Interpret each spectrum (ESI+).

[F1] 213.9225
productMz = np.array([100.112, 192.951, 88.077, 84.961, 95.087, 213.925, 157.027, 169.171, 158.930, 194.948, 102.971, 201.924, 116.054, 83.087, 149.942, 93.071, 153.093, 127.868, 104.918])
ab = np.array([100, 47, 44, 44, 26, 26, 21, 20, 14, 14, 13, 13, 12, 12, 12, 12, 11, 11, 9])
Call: Reads as inorganic or metal-containing ion. A better scan would help confirm this. tR 0.8 min.

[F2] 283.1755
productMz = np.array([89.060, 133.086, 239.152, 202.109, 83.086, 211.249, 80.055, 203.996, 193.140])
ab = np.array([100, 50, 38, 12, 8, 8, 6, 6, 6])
annotation = ["C4H9O2+", "C6H13O3+", "", "", "C6H11+", "", "", "", ""]
Call: Likely Hexaethylene glycol, OCCOCCOCCOCCOCCOCCO (C12H26O7, [M+H]+). tR 1.5 min.
Structure candidates for C12H26O7 [M+H]+, most likely first: Hexaethylene glycol, OCCOCCOCCOCCOCCOCCO 0.87 | none of these 0.13

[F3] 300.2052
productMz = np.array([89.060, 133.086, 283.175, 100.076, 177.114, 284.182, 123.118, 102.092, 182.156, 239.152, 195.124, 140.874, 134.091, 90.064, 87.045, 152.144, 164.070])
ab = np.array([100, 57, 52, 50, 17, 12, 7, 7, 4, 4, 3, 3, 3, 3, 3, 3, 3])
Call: Small ions: 102.092 C5H12NO+, 100.076 C5H10NO+, 89.060 C4H9O2+. tR 1.6 min.

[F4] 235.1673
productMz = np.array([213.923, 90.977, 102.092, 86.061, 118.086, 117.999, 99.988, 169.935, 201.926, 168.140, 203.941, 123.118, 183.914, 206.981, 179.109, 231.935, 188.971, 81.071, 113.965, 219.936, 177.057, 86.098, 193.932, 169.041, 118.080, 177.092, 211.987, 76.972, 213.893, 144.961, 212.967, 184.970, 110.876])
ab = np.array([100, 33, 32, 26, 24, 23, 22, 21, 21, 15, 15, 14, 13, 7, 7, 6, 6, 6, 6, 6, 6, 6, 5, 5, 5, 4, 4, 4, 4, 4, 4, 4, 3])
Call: Small ions: 118.086 C5H12NO2+, 102.092 C5H12NO+, 86.061 C4H8NO+. tR 2.0 min.

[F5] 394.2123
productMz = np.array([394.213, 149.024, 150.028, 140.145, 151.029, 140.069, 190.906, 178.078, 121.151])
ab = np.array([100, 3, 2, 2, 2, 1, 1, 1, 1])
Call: Ion formula probably C23H28N3O3+. tR 2.0 min.

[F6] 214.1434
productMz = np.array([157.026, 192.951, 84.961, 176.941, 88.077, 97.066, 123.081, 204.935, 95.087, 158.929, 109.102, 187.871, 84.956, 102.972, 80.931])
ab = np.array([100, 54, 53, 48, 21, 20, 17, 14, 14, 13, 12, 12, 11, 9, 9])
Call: Ion formula probably C11H20NO3+. Some main peaks are unassigned, so the spectrum may be mixed. tR 2.0 min.

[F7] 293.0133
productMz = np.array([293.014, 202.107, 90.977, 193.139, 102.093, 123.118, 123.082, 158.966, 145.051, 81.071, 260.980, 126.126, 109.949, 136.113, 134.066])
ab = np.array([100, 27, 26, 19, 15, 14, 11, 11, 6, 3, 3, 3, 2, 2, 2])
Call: The ion is C9H10N4NaO2S2+. Another ion of the same compound would help confirm this. Some main peaks are unassigned, so the spectrum may be mixed. tR 2.2 min.

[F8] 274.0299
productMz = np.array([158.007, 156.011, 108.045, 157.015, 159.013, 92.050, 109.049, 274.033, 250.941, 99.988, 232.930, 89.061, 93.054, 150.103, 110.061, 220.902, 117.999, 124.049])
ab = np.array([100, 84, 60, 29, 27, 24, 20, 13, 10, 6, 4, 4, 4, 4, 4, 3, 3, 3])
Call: Small ions: 108.045 C6H6NO+, 92.050 C6H6N+. tR 2.2 min.

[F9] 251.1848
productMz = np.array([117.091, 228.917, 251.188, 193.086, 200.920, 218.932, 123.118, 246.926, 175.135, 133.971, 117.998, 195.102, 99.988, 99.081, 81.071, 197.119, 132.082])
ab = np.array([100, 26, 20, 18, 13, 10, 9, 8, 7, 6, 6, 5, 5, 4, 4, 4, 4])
annotation = ["C6H13O2+", "", "C12H27O5+ (precursor)", "", "", "", "C9H15+", "", "", "", "", "", "", "C6H11O+", "C6H9+", "", ""]
Call: Ion formula probably C12H27O5+. tR 2.5 min.
Structure candidates for C12H26O5 [M+H]+, most likely first: Tetrapropylene glycol, CC(O)COC(C)COC(C)COC(C)CO 0.18 | CC(O)COC(C)COCC(C)OCC(C)O 0.04 | 3-[3-[3-(3-hydroxypropoxy)propoxy]propoxy]propan-1-ol, OCCCOCCCOCCCOCCCO 0.03 | CC(O)COCC(C)OC(C)COCC(C)O 0.03 | none of these 0.72

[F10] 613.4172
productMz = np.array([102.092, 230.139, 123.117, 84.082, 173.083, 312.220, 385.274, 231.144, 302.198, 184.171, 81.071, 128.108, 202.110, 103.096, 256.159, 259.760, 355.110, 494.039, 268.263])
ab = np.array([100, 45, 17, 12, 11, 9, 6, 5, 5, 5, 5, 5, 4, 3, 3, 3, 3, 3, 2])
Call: Small ions: 173.083 C9H9N4+, 123.117 C9H15+, 102.092 C5H12NO+. tR 2.5 min.

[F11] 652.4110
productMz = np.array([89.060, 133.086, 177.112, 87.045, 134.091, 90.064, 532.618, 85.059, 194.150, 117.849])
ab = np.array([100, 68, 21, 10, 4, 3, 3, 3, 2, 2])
annotation = ["C4H9O2+", "C6H13O3+", "C8H17O4+", "C4H7O2+", "", "", "", "", "", ""]
Call: Likely HO-PEG14-OH, OCCOCCOCCOCCOCCOCCOCCOCCOCCOCCOCCOCCOCCOCCO (C28H58O15, [M+NH4]+). Class: Organooxygen compounds. tR 2.6 min.
Structure candidates for C28H58O15 [M+NH4]+, most likely first: HO-PEG14-OH, OCCOCCOCCOCCOCCOCCOCCOCCOCCOCCOCCOCCOCCOCCO 0.85 | none of these 0.15

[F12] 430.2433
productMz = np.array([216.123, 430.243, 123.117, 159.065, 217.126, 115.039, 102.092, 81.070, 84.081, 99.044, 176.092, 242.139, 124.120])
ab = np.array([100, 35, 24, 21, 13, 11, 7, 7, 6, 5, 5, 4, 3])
annotation = ["C10H18NO4+", "C21H36NO8+ (precursor)", "C9H15+", "C7H11O4+", "", "C5H7O3+", "C5H12NO+", "C6H9+", "C5H10N+ tetrahydropyridinium (piperidine type)", "C5H7O2+", "C7H14NO4+", "C12H20NO4+", ""]
Call: Likely COC(=O)CCC(=O)OCCN1C(C)(C)CC(OC(=O)CCC(=O)OC)CC1(C)C (C21H35NO8, [M+H]+). Class: Carboxylic acids and derivatives. tR 2.6 min.
Structure candidates for C21H35NO8 [M+H]+, most likely first: COC(=O)CCC(=O)OCCN1C(C)(C)CC(OC(=O)CCC(=O)OC)CC1(C)C 0.78 | none of these 0.22

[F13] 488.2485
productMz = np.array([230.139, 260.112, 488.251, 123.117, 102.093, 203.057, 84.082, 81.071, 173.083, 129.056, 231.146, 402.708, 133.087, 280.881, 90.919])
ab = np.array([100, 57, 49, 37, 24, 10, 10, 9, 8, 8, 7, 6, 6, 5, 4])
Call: Small ions: 173.083 C9H9N4+, 123.117 C9H15+. tR 2.7 min.

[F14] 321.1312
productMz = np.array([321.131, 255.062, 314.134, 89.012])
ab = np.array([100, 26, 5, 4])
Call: Ion formula probably C15H22NaO6+. Another ion of the same compound would help confirm this. tR 2.8 min.

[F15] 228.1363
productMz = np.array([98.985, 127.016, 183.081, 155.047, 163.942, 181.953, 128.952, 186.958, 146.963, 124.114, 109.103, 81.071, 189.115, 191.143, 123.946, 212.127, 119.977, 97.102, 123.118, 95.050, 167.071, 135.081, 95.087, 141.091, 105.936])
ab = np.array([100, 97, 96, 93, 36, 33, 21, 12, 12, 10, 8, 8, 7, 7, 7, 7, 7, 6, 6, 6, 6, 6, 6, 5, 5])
annotation = ["H4O4P+", "C2H8O4P+", "", "C4H12O4P+", "", "", "", "", "", "", "", "", "", "", "", "", "", "C7H13+", "", "C6H7O+", "", "", "", "", ""]
Call: Ion formula probably C8H23NO4P+. The call may need more than this one scan. tR 2.8 min.
Structure candidates for C8H19O4P [M+NH4]+, most likely first: butyl diethyl phosphate, CCCCOP(=O)(OCC)OCC 0.29 | none of these 0.71

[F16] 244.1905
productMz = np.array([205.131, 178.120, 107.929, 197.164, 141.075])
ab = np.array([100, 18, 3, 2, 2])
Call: Ion formula probably C13H26NO3+. Some main peaks are unassigned, so the spectrum may be mixed. tR 2.9 min.

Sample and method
Organism: Homo sapiens
MS platform: Q Exactive
Preparation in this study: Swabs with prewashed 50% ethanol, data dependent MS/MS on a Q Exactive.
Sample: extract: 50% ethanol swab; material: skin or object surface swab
Data set: MS Group 4 Person 4.1 through 4.4
Accession: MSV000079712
